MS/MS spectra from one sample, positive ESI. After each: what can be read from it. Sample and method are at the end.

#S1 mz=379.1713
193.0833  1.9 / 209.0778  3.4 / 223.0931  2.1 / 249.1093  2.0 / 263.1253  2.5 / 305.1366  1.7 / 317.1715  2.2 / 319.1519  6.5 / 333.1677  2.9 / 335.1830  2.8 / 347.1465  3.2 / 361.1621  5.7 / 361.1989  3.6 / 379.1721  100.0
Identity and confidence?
Tentative composition C18H28NaO7+. Confidence 0.59. Retention 334 s.
Peaks:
  193.0833 C9H14NaO3+ (loss of C9H14O4)
  209.0778 C9H14NaO4+ (loss of C9H14O3)
  223.0931 C10H16NaO4+ (loss of C8H12O3)
  249.1093 C12H18NaO4+ (loss of C6H10O3)
  263.1253 C13H20NaO4+ (loss of C5H8O3)
  305.1366 C17H21O5+ (loss of CH7NaO2)
  317.1715 C17H26NaO4+ (loss of CH2O3)
  319.1519 C18H23O5+ (loss of H5NaO2)
  379.1721 C18H28NaO7+ (precursor)

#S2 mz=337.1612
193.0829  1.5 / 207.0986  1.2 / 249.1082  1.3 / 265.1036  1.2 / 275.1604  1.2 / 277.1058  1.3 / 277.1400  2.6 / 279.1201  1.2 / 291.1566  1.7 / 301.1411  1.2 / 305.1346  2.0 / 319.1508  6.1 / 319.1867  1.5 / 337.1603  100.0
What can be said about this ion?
Likely formula C16H26O6 ([M+Na]+, ion C16H26NaO6+). A better scan would help confirm this. Confidence 0.88. Retention 327 s.
Peaks:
  193.0829 C9H14NaO3+ (loss of C7H12O3)
  207.0986 C10H16NaO3+ (loss of C6H10O3)
  249.1082 C12H18NaO4+ (loss of C4H8O2)
  265.1036 C12H18NaO5+ (loss of C4H8O)
  275.1604 C15H24NaO3+ (loss of CH2O3)
  277.1400 C14H22NaO4+ (loss of C2H4O2)
  279.1201 C13H20NaO5+ (loss of C3H6O)
  291.1566 C15H24NaO4+ (loss of CH2O2)
  305.1346 C15H22NaO5+ (loss of CH4O)
  319.1508 C16H24NaO5+ (loss of H2O)
  337.1603 C16H26NaO6+ (precursor)

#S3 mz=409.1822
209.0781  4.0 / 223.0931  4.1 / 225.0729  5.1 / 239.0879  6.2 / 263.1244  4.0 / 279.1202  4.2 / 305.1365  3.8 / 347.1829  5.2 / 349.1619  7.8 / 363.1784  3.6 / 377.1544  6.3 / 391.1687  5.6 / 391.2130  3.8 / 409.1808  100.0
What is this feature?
Tentative composition C19H30NaO8+. Confidence 0.63. Retention 334 s.
Peaks:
  209.0781 C9H14NaO4+
  223.0931 C10H16NaO4+ (loss of C9H14O4)
  225.0729 C9H14NaO5+ (loss of C10H16O3)
  239.0879 C10H16NaO5+ (loss of C9H14O3)
  263.1244 C13H20NaO4+ (loss of C6H10O4)
  279.1202 C13H20NaO5+ (loss of C6H10O3)
  305.1365 C17H21O5+ (loss of C2H9NaO3)
  349.1619 C17H26NaO6+ (loss of C2H4O2)
  377.1544 C18H26NaO7+ (loss of CH4O)
  409.1808 C19H30NaO8+ (precursor)

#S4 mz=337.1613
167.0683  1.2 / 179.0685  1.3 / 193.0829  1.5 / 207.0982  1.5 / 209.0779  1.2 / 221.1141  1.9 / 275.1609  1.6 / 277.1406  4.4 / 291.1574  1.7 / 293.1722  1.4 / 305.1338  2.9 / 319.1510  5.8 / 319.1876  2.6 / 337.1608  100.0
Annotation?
Tentative composition C16H26NaO6+. A better scan would help confirm this. Confidence 0.83. Retention 341 s.
Peaks:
  193.0829 C9H14NaO3+ (loss of C7H12O3)
  207.0982 C10H16NaO3+ (loss of C6H10O3)
  209.0779 C9H14NaO4+ (loss of C7H12O2)
  221.1141 C11H18NaO3+ (loss of C5H8O3)
  275.1609 C15H24NaO3+ (loss of CH2O3)
  277.1406 C14H22NaO4+ (loss of C2H4O2)
  293.1722 C15H26NaO4+ (loss of CO2)
  305.1338 C15H22NaO5+ (loss of CH4O)
  319.1510 C16H24NaO5+ (loss of H2O)
  337.1608 C16H26NaO6+ (precursor)

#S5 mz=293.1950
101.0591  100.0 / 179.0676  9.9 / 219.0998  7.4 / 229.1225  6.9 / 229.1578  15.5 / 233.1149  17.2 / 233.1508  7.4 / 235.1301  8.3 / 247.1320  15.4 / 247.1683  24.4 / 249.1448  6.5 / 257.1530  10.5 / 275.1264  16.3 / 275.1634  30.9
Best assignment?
Ion formula C14H29O6+; adduct and structure open. Retention 339 s.

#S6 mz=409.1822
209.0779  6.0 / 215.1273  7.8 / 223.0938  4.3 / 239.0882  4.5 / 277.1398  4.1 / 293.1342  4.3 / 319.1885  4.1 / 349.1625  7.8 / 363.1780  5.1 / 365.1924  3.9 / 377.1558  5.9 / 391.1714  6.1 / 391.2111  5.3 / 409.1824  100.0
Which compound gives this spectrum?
Tentative composition C19H30NaO8+. Confidence 0.56. Retention 336 s.
Peaks:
  209.0779 C9H14NaO4+
  215.1273 C11H19O4+ (loss of C8H11NaO4)
  223.0938 C10H16NaO4+ (loss of C9H14O4)
  239.0882 C10H16NaO5+ (loss of C9H14O3)
  277.1398 C14H22NaO4+ (loss of C5H8O4)
  293.1342 C14H22NaO5+ (loss of C5H8O3)
  349.1625 C19H25O6+ (loss of H5NaO2)
  365.1924 C18H30NaO6+ (loss of CO2)
  377.1558 C18H26NaO7+ (loss of CH4O)
  391.1714 C19H28NaO7+ (loss of H2O)
  409.1824 C19H30NaO8+ (precursor)

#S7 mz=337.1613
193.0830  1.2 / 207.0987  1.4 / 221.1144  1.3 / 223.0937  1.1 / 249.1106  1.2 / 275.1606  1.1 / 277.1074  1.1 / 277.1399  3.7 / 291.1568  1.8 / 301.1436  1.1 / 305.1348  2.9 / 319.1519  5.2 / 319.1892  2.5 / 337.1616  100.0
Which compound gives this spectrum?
Tentative composition C16H26NaO6+. A better scan would help confirm this. Confidence 0.84. Retention 340 s.
Peaks:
  193.0830 C9H14NaO3+ (loss of C7H12O3)
  207.0987 C10H16NaO3+ (loss of C6H10O3)
  221.1144 C11H18NaO3+ (loss of C5H8O3)
  223.0937 C10H16NaO4+ (loss of C6H10O2)
  249.1106 C14H17O4+ (loss of C2H9NaO2)
  275.1606 C15H24NaO3+ (loss of CH2O3)
  277.1399 C14H22NaO4+ (loss of C2H4O2)
  305.1348 C15H22NaO5+ (loss of CH4O)
  337.1616 C16H26NaO6+ (precursor)

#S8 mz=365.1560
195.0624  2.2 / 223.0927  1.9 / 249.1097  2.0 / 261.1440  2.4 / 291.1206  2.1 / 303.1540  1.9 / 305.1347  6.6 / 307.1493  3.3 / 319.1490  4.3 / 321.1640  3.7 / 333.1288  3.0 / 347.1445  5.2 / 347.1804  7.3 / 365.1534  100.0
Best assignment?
Losses from the precursor: H2O to 347.1445, CH4O to 333.1288, C2H4O2 to 305.1347. Retention 318 s.

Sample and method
Source given for the study: environmental samples
Instrument: LTQ Orbitrap Elite
Material: sea spray aerosol on filter
Title: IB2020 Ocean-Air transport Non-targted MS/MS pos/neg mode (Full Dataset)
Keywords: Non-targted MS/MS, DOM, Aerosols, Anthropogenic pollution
